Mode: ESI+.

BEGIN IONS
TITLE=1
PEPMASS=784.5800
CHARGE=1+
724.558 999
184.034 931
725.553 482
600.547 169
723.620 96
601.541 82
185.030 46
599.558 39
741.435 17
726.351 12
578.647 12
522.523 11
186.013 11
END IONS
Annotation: Best ion formula, uncertain: C44H83NO8P+. This scan alone may not settle the call. tR 44.0 min.

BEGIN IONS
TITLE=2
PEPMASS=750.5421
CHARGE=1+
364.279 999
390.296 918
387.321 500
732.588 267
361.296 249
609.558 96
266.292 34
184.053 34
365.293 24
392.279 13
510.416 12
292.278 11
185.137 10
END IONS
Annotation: Best ion formula, uncertain: C43H77NO7P+. This scan alone may not settle the call. tR 44.1 min.

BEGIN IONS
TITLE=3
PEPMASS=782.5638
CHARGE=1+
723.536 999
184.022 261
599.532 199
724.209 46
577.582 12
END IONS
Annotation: Composition C42H82NNaO8P+; not identified further. This scan alone may not settle the call. tR 44.1 min.

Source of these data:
Source: Homo sapiens
MS platform: LTQ Orbitrap Velos
Preparation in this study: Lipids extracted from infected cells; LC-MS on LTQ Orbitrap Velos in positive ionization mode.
Run details: treatment: icSARS-CoV delta ORF6 mutant infection; method: lipidomics, positive ionization, LTQ Orbitrap Velos; dose: MOI 5; material: cells; strain: 2B4; time: 24 h post-infection
Title: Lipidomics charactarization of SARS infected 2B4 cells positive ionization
